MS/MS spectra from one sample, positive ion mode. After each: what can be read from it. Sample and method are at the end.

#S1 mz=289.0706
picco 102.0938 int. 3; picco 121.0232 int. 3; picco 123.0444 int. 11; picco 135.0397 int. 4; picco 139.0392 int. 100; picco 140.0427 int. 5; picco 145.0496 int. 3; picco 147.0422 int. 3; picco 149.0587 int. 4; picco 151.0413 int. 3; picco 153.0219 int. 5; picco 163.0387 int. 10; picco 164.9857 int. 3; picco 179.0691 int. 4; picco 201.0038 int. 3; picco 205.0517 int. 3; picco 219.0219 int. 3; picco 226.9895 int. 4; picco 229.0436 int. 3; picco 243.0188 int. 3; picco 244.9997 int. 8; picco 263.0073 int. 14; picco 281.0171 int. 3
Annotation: Fragments with one fitting formula: 139.0392 C7H7O3+, 123.0444 C7H7O2+. No formula scored well. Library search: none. RT 190 s.

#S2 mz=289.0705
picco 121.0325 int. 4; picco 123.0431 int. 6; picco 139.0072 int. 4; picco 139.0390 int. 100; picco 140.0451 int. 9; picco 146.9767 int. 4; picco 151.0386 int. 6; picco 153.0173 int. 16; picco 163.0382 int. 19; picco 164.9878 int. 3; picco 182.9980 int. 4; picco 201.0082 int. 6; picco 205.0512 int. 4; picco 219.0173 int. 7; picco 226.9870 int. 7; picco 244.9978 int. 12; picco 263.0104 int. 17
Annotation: Ion formula probably C15H13O6+. The call may need more than this one scan. RT 191 s.
Candidates, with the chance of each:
Epigallocatechin, Oc1cc(O)c2c(c1)OC(c1cc(O)c(O)c(O)c1)C(O)C2 as [M+H-H2O]+ (30%)
O=C1C=CC(C2Oc3cc(O)cc(O)c3CC2O)=CC1=O as [M+H]+ (4%)
other (66%)
Assigned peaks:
m/z 163.0382 C9H7O3+
m/z 153.0173 C7H5O4+
m/z 151.0386 C8H7O3+
m/z 139.0390 C7H7O3+
m/z 123.0431 C7H7O2+

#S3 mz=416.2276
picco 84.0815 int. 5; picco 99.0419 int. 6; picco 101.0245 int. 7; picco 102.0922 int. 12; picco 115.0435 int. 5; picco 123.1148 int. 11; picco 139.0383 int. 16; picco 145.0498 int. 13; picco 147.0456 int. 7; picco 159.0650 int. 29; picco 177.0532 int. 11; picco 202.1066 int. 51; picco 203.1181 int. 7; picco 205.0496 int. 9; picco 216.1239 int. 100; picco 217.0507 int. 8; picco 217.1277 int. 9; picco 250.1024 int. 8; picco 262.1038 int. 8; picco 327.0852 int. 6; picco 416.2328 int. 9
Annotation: Ion C20H34NO8+, likely [M+H]+ of C20H33NO8; structure open. A better scan would help confirm this. RT 204 s.
Candidates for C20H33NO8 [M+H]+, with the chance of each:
COC(=O)CCC(=O)OCCN1C(C)(C)CC(OC(=O)CCC(=O)O)CC1(C)C (in silico) (10%)
other (90%)
Assigned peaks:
m/z 416.2328 precursor
m/z 216.1239 C10H18NO4+
m/z 205.0496 C11H9O4+
m/z 202.1066 C9H16NO4+
m/z 159.0650 C7H11O4+
m/z 145.0498 C6H9O4+
m/z 139.0383 C7H7O3+
m/z 102.0922 C5H12NO+
m/z 84.0815 C5H10N+

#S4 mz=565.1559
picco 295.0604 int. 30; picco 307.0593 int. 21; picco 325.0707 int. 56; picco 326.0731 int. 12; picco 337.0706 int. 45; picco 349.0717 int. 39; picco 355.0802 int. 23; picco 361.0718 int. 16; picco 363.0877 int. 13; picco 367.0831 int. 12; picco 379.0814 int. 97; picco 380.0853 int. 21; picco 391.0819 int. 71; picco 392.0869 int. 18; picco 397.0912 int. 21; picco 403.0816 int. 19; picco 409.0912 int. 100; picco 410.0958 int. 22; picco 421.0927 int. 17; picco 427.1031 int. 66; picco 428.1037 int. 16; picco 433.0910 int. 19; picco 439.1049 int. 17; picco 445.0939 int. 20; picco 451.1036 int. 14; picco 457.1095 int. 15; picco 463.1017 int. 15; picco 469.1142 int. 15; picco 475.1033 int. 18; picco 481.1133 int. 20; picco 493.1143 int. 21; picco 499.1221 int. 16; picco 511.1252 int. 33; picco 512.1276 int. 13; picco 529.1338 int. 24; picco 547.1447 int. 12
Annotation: Ion formula C26H29O14+; adduct and structure open. RT 213 s.
Assigned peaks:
m/z 547.1447 C26H27O13+ loss of H2O
m/z 529.1338 C26H25O12+ loss of 2 H2O
m/z 511.1252 C26H23O11+ loss of 3 H2O
m/z 499.1221 C25H23O11+ loss of CH6O3
m/z 493.1143 C26H21O10+ loss of H8O4
m/z 481.1133 C25H21O10+ loss of CH8O4
m/z 475.1033 C26H19O9+ loss of H10O5
m/z 469.1142 C24H21O10+ loss of C2H8O4
m/z 463.1017 C25H19O9+
m/z 451.1036 C24H19O9+
m/z 433.0910 C24H17O8+
m/z 427.1031 C22H19O9+
m/z 421.0927 C23H17O8+
m/z 403.0816 C23H15O7+
m/z 397.0912 C21H17O8+
m/z 355.0802 C19H15O7+
m/z 337.0706 C19H13O6+
m/z 325.0707 C18H13O6+
m/z 307.0593 C18H11O5+
m/z 295.0604 C17H11O5+

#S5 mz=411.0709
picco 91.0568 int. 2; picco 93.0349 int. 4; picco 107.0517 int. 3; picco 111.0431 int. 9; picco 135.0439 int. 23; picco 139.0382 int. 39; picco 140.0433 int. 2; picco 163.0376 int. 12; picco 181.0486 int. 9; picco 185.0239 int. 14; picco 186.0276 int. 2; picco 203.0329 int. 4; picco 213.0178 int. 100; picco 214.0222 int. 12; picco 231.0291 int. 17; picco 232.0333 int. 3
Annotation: Ion formula probably C21H15O9+. RT 244 s.
Assigned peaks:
m/z 231.0291 C12H7O5+
m/z 203.0329 C11H7O4+
m/z 181.0486 C9H9O4+
m/z 139.0382 C7H7O3+
m/z 135.0439 C8H7O2+
m/z 111.0431 C6H7O2+

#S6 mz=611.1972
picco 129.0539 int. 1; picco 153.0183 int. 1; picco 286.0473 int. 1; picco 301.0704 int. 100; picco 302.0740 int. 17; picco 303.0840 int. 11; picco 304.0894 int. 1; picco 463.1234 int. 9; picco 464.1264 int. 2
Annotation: Likely Hesperidin, COc1ccc(C2CC(=O)c3c(O)cc(OC4OC(COC5OC(C)C(O)C(O)C5O)C(O)C(O)C4O)cc3O2)cc1O or a close isomer (C28H34O15, [M+H]+). RT 246 s.
Candidates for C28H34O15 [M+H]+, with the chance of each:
Hesperidin, COc1ccc(C2CC(=O)c3c(O)cc(OC4OC(COC5OC(C)C(O)C(O)C5O)C(O)C(O)C4O)cc3O2)cc1O (42%)
Neohesperidin, COc1ccc(C2CC(=O)c3c(O)cc(OC4OC(CO)C(O)C(O)C4OC4OC(C)C(O)C(O)C4O)cc3O2)cc1O (11%)
other (47%)
Assigned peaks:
m/z 463.1234 C22H23O11+
m/z 301.0704 C16H13O6+

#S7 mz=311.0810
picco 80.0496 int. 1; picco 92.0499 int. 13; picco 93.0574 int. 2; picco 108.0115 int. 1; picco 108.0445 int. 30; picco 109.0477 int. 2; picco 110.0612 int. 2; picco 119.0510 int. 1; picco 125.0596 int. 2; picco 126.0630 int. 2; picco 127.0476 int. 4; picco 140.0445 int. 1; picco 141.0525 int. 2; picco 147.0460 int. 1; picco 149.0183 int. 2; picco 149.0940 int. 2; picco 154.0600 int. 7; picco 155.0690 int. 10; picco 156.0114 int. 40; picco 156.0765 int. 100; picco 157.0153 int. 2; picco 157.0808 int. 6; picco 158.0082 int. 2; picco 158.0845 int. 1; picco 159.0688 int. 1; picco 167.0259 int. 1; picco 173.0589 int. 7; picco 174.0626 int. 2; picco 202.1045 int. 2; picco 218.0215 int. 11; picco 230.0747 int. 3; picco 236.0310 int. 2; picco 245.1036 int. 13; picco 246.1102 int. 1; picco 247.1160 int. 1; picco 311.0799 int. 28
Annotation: [M+H]+ of C12H14N4O4S, probably Sulfadimethoxine, COc1cc(NS(=O)(=O)c2ccc(N)cc2)nc(OC)n1. RT 260 s.
Candidates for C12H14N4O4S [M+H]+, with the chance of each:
Sulfadimethoxine, COc1cc(NS(=O)(=O)c2ccc(N)cc2)nc(OC)n1 (79%)
sulphamoprine, COc1cc(OC)nc(NS(=O)(=O)c2ccc(N)cc2)n1 (9%)
Sulfadoxine, COc1ncnc(NS(=O)(=O)c2ccc(N)cc2)c1OC (5%)
other (7%)
Assigned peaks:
m/z 311.0799 precursor
m/z 245.1036 C12H13N4O2+ loss of H2O2S
m/z 156.0765 C6H10N3O2+
m/z 156.0114 C6H6NO2S+
m/z 108.0445 C6H6NO+
m/z 92.0499 C6H6N+

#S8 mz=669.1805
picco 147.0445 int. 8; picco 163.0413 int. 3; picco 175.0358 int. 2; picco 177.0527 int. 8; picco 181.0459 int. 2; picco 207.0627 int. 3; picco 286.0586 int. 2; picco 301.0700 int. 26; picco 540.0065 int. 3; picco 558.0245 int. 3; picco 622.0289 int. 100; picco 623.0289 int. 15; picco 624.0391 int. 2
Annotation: Ion formula C33H33O15+; adduct and structure open. A better scan would help confirm this. Some main peaks are unassigned, so the spectrum may be mixed. RT 274 s.

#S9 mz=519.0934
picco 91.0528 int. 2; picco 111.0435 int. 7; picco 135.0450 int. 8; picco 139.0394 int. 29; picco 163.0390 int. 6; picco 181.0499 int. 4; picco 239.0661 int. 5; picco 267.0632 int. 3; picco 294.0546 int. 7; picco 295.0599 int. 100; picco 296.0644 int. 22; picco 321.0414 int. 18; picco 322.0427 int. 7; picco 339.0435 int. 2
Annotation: Ion C27H19O11+, likely [M+H]+ of C27H18O11; structure open. RT 280 s.
Candidates, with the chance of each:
globoidnan B, O=C(OC(Cc1ccc(O)c(O)c1)C(=O)O)c1cc2cc(O)c(O)cc2c(-c2ccc(O)c(O)c2)c1C(=O)O as [M+H-H2O]+ (19%)
O=C(OC(Cc1ccc(O)c(O)c1)C(=O)O)c1cc2cc(O)c(O)cc2c2oc(=O)c3cc(O)ccc3c12 as [M+H]+ (in silico) (7%)
other (74%)
Assigned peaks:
m/z 295.0599 C17H11O5+
m/z 181.0499 C9H9O4+
m/z 163.0390 C9H7O3+
m/z 139.0394 C7H7O3+
m/z 135.0450 C8H7O2+
m/z 111.0435 C6H7O2+

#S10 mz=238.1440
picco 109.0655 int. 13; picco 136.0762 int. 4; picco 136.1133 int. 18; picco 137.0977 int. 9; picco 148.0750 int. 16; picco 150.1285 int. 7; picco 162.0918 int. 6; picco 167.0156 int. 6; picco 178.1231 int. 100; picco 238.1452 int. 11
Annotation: Ion C13H20NO3+, likely [M+H]+ of C13H19NO3; structure open. RT 331 s.
Assigned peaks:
m/z 238.1452 precursor
m/z 178.1231 C11H16NO+ loss of C2H4O2
m/z 162.0918 C10H12NO+ loss of C3H8O2
m/z 150.1285 C10H16N+ loss of C3H4O3
m/z 148.0750 C9H10NO+ loss of C4H10O2
m/z 136.0762 C8H10NO+
m/z 109.0655 C7H9O+

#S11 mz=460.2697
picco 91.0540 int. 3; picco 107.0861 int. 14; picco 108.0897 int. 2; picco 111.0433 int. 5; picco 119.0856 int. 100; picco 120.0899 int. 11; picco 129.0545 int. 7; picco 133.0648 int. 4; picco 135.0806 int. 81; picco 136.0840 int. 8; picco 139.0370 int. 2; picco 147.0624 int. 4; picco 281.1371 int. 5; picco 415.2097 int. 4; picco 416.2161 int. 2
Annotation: Fragments with one fitting formula: 135.0806 C9H11O+, 129.0545 C6H9O3+, 119.0856 C9H11+, 107.0861 C8H11+. No formula scored well. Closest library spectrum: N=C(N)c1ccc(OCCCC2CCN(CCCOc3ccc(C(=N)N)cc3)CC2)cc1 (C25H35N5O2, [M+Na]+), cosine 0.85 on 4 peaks; too weak to name it. RT 379 s.

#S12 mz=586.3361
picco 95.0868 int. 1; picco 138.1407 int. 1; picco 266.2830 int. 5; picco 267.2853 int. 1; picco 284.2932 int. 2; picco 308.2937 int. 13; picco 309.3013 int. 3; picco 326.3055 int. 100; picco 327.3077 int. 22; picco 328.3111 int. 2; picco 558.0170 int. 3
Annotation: A weak lead: PI-Cer 20:0;O2, C26H52NO11P, [M+H]+. RT 387 s.
Assigned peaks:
m/z 326.3055 C20H40NO2+
m/z 308.2937 C20H38NO+
m/z 266.2830 C18H36N+

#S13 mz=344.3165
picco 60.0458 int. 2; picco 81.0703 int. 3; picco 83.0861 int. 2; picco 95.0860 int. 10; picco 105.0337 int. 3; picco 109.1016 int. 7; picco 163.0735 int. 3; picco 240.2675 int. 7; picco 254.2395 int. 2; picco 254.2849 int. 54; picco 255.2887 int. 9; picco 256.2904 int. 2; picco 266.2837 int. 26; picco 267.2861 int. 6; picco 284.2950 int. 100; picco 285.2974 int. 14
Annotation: A weak lead: Cer 20:0;O2, C20H41NO3, [M+H]+. RT 435 s.
Assigned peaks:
m/z 284.2950 C18H38NO+ loss of C2H4O2
m/z 266.2837 C18H36N+ loss of C2H6O3
m/z 254.2849 C17H36N+ loss of C3H6O3
m/z 240.2675 C16H34N+
m/z 109.1016 C8H13+
m/z 95.0860 C7H11+

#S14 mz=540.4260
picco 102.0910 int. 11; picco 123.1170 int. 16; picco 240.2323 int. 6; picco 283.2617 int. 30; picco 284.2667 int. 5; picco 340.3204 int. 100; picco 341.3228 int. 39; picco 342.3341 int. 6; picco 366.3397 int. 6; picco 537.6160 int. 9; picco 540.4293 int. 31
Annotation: Ion C31H58NO6+, likely [M+H]+ of C31H57NO6; structure open. RT 475 s.
Candidates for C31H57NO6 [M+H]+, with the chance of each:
CCCCCCCCCCCCCCCC(=O)OCCN1C(C)(C)CC(OC(=O)CCC(=O)O)CC1(C)C (in silico) (23%)
other (77%)
Assigned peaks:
m/z 540.4293 precursor
m/z 340.3204 C21H42NO2+
m/z 240.2323 C15H30NO+
m/z 123.1170 C9H15+
m/z 102.0910 C5H12NO+

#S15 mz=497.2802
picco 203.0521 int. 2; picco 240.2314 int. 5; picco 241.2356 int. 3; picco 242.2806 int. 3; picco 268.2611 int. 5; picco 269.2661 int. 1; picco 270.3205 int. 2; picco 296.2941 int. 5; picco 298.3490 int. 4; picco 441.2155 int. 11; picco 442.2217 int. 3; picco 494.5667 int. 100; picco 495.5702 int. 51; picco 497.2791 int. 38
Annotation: Ion formula C28H43NaO4P+; adduct and structure open. Another ion of the same compound would help confirm this. Some main peaks are unassigned, so the spectrum may be mixed. RT 498 s.

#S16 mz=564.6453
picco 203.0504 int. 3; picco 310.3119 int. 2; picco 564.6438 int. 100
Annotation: Ion formula probably C39H82N+. A better scan would help confirm this. RT 574 s.

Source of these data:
Source given for the study: food metagenome
Instrument: maXis
Extract: ethanol
Method: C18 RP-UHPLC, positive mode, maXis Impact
Material: beverage_nondairy_fermented_tea_flavored
Project: GFOP - Food - Plate8 normalLQ
Keywords: Global FoodOmics, GFOP, food, beverage, liquid, metabolome
